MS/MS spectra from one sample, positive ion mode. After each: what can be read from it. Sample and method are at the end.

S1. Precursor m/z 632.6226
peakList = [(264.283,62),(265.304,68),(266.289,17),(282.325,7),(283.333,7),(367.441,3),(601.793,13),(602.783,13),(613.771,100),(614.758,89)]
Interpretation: Tentative composition C42H80NO2+. The selected precursor is its M+2 isotope peak. Observed at 63.8 min.

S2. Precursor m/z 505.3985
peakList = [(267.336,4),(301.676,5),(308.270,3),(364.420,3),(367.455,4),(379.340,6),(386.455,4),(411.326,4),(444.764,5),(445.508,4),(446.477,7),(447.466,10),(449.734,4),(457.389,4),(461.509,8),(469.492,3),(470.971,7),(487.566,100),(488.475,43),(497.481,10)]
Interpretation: Tentative composition C30H53N2O4+. A better scan would help confirm this. Much of the strong signal is not assigned to this ion. Observed at 64.4 min.

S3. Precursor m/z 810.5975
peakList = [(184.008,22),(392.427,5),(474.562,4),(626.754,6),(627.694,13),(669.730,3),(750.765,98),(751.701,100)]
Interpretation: Tentative composition C46H85NO8P+. Much of the strong signal is not assigned to this ion. Observed at 64.7 min.

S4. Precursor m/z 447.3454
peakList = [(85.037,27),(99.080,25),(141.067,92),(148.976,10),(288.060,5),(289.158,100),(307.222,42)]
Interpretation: C28H47O4+; most likely C28H46O4 as [M+H]+. No structure assigned. Much of the strong signal is not assigned to this ion. Observed at 64.8 min.

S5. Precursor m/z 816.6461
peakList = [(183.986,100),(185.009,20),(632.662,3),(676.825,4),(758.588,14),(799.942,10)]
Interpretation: Tentative composition C46H91NO8P+. Observed at 65.5 min.

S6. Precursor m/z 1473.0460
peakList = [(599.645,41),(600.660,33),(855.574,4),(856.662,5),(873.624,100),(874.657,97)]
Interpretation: Tentative composition C81H152NO17P2+. This ion alone may not settle the call. Much of the strong signal is not assigned to this ion. Observed at 65.6 min.

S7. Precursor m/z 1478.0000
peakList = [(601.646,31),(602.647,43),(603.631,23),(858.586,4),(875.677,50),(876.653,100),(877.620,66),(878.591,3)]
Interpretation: Tentative composition C81H148NaO17P2+. A better scan would help confirm this. Much of the strong signal is not assigned to this ion. Observed at 65.7 min.

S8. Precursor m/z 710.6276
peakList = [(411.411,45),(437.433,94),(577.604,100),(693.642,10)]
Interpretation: The ion is C43H84NO6+. A better scan would help confirm this. Observed at 66.4 min.

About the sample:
Species: Papio anubis
MS platform: LTQ Orbitrap Velos (Thermo Scientific)
Sample metadata: material: fetal cardiac tissue
Title: MetaboLights MTBLS426 - GNPS Sexual dimorphism in the fetal cardiac response to maternal nutrient restriction.
Repository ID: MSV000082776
